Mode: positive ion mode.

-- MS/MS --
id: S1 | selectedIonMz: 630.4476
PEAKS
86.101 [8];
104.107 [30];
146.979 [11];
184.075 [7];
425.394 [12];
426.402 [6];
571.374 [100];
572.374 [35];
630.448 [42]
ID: Likely the lipid LPC 24:0 (C32H66NO7P, [M+Na]+). (p = 0.79). It comes off at 556 s.
Peaks:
m/z 104.107 C5H14NO+
m/z 571.374 C29H57NaO7P+ (loss of C3H9N)
m/z 630.448 C32H66NNaO7P+ (precursor)

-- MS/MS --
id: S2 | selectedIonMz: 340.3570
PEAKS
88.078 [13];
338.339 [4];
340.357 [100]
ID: Composition C22H46NO+; not identified further. This scan alone may not settle the call. It comes off at 564 s.

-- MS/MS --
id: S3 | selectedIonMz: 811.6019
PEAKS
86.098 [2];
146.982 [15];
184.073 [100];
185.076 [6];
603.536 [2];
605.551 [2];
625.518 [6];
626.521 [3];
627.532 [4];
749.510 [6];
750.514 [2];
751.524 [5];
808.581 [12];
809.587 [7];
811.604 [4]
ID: Likely the lipid PC 38:4 (C46H84NO8P, [M+H]+). The selected precursor is its M+1 isotope peak. (p = 0.82). It comes off at 567 s.

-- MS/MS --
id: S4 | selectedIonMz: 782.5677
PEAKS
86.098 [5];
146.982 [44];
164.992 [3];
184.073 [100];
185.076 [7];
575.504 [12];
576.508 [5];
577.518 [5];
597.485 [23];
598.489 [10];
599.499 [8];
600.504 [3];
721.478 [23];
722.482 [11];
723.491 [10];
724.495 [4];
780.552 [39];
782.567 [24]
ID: Ion formula probably C42H82NNaO8P+. Class: Glycerophospholipids. (p = 0.86). It comes off at 555 s.
Peaks:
m/z 146.982 C2H5NaO4P+
m/z 723.491 C39H73NaO8P+ (loss of C3H9N)
m/z 782.567 C42H82NNaO8P+ (precursor)

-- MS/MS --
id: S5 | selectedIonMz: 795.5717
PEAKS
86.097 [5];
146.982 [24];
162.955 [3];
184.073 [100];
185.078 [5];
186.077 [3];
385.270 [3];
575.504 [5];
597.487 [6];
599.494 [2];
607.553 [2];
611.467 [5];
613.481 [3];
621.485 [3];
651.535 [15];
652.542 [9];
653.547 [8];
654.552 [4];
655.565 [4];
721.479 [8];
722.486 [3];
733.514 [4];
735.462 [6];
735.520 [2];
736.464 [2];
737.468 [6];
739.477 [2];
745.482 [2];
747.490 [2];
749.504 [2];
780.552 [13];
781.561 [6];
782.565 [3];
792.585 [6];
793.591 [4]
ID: Ion formula probably C45H81NO8P+. It comes off at 564 s.

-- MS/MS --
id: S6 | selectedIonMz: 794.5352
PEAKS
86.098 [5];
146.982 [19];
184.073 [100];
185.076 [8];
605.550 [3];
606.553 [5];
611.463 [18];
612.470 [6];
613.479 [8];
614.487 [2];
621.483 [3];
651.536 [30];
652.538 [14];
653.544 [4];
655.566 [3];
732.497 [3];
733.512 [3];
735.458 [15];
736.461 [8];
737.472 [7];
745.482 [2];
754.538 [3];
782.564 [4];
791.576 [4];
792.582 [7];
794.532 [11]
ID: Ion formula probably C44H77NO9P+. (p = 0.61). It comes off at 548 s.
Peaks:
m/z 613.479 C32H70O8P+
m/z 651.536 C43H71O4+
m/z 735.458 C41H68O9P+ (loss of C3H9N)
m/z 737.472 C41H70O9P+ (loss of C3H7N)
m/z 794.532 C44H77NO9P+ (precursor)

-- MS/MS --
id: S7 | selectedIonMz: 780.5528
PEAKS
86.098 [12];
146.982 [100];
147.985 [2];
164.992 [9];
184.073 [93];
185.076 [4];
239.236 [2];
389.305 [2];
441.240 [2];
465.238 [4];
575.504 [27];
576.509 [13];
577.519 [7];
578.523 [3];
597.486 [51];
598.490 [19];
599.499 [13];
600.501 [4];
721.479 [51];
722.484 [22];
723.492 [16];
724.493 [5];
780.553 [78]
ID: Ion formula probably C42H80NNaO8P+. Class: Glycerophospholipids. (p = 0.62). It comes off at 590 s.
Peaks:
m/z 146.982 C2H5NaO4P+
m/z 164.992 C2H7NaO5P+
m/z 721.479 C39H71NaO8P+ (loss of C3H9N)
m/z 723.492 C39H73NaO8P+ (loss of C3H7N)
m/z 780.553 C42H80NNaO8P+ (precursor)

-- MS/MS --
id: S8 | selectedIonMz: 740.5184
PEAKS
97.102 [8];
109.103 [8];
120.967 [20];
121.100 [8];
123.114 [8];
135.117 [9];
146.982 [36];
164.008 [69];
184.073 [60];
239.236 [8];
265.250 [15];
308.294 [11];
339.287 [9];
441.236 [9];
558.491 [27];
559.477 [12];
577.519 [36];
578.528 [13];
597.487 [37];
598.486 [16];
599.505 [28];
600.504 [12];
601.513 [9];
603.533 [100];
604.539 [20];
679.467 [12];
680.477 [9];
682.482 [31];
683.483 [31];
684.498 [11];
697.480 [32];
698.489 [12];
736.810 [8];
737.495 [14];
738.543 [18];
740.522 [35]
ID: Ion formula probably C41H75NO8P+. (p = 0.80). It comes off at 589 s.
Peaks:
m/z 97.102 C7H13+
m/z 135.117 C10H15+
m/z 239.236 C16H31O+
m/z 308.294 C20H38NO+
m/z 558.491 C36H64NO3+
m/z 559.477 C39H61NO+•
m/z 577.519 C37H69O4+
m/z 598.486 C38H64NO4+
m/z 599.505 C39H67O4+
m/z 603.533 C39H71O4+
m/z 679.467 C39H68O7P+ (loss of C2H7NO)
m/z 682.482 C38H69NO7P+ (loss of C3H6O)
m/z 684.498 C38H71NO7P+ (loss of C3H4O)
m/z 697.480 C39H70O8P+ (loss of C2H5N)
m/z 698.489 C39H71O8P+•
m/z 740.522 C41H75NO8P+ (precursor)

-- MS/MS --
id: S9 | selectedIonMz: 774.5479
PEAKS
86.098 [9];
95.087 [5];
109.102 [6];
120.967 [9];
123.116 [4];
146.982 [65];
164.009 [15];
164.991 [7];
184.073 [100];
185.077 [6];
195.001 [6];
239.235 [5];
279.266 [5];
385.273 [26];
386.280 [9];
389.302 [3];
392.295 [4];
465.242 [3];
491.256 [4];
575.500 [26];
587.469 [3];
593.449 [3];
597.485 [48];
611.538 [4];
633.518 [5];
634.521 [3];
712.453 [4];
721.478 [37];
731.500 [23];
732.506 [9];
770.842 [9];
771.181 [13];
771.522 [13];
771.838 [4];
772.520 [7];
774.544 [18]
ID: Ion formula probably C45H77NO7P+. This scan alone may not settle the call. (p = 0.69). It comes off at 587 s.
Peaks:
m/z 109.102 C8H13+
m/z 123.116 C9H15+
m/z 611.538 C41H71O3+
m/z 731.500 C43H72O7P+ (loss of C2H5N)
m/z 774.544 C45H77NO7P+ (precursor)

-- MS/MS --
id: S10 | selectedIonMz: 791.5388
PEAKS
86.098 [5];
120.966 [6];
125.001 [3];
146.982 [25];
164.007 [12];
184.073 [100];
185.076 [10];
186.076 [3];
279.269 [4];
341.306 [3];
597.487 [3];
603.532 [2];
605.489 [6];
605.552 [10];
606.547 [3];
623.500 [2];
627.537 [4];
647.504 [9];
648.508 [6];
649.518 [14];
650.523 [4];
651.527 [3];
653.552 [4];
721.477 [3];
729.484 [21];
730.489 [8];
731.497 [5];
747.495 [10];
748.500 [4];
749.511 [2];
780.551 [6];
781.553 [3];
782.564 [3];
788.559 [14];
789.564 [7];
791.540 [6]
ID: Likely formula C45H76NO8P ([M+H]+, ion C45H77NO8P+). Class: Glycerophospholipids. The selected precursor is its M+1 isotope peak. (p = 0.75). It comes off at 577 s.

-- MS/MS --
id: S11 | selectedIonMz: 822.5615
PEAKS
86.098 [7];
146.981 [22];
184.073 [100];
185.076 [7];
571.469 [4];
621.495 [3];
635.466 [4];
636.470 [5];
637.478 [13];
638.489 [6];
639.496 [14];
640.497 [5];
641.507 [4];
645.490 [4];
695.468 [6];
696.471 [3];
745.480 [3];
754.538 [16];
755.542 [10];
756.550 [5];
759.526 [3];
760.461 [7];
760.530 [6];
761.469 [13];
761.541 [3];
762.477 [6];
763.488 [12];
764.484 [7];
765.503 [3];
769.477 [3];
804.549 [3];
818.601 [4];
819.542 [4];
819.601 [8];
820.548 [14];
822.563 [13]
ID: Likely formula C46H80NO9P ([M+H]+, ion C46H81NO9P+). Class: Glycerophospholipids. (p = 0.80). It comes off at 545 s.
Peaks:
m/z 635.466 C34H68O8P+
m/z 637.478 C34H70O8P+
m/z 640.497 C40H66NO5+
m/z 695.468 C39H68O8P+
m/z 754.538 C42H77NO8P+ (loss of C4H4O)
m/z 760.530 C44H75NO7P+ (loss of C2H6O2)
m/z 763.488 C43H72O9P+ (loss of C3H9N)
m/z 764.484 C42H71NO9P+ (loss of C4H10)
m/z 822.563 C46H81NO9P+ (precursor)

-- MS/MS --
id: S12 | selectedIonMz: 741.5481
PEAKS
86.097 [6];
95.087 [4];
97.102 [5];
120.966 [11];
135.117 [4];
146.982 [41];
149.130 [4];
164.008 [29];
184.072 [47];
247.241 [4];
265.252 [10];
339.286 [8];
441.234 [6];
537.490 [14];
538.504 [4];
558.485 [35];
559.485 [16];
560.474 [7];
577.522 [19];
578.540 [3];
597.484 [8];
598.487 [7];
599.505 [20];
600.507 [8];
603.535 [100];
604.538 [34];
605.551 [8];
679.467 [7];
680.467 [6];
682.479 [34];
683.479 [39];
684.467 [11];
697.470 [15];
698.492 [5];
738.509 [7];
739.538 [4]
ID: Likely the lipid SM 34:1;O3 (C39H79N2O7P, [M+Na]+). This ion alone may not settle the call. (p = 0.72). It comes off at 595 s.
Peaks:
m/z 86.097 C5H12N+
m/z 95.087 C7H11+
m/z 97.102 C7H13+
m/z 135.117 C10H15+
m/z 146.982 C2H5NaO4P+
m/z 164.008 C2H8NNaO4P+
m/z 339.286 C19H40NaO3+
m/z 558.485 C34H65NNaO3+
m/z 682.479 C36H70NNaO7P+ (loss of C3H9N)

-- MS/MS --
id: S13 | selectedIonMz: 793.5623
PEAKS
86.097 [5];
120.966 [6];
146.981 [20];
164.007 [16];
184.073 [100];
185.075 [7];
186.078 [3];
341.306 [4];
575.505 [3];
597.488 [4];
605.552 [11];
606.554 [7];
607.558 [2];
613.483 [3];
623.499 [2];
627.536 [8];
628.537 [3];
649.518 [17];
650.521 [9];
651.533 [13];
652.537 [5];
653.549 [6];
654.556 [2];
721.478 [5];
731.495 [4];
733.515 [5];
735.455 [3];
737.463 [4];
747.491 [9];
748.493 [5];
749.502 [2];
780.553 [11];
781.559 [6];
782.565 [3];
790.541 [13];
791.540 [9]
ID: Ion formula probably C45H79NO8P+. It comes off at 568 s.

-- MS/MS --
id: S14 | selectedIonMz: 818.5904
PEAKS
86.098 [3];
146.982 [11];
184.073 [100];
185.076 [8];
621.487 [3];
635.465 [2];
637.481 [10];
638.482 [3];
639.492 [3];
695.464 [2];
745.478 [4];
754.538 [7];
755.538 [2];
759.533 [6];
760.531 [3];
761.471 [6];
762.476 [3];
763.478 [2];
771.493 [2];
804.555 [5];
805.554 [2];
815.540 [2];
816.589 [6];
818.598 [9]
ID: Likely the lipid PC 36:2;O2 (C44H84NO10P, [M+H]+). (p = 0.73). It comes off at 549 s.
Peaks:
m/z 754.538 C42H77NO8P+ (loss of C2H8O2)
m/z 818.598 C44H85NO10P+ (precursor)

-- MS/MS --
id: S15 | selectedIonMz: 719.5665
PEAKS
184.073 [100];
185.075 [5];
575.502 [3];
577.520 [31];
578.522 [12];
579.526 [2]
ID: Likely formula C39H79N2O7P ([M+H]+, ion C39H80N2O7P+). (p = 0.87). It comes off at 594 s.

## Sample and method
Species: Mus musculus
Instrument: impact
Preparation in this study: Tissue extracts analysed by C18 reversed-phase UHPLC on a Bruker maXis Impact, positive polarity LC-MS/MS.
Method: C18 RP-UHPLC positive maXis Impact
Treatment: GBS colonization
Material: vagina
Repository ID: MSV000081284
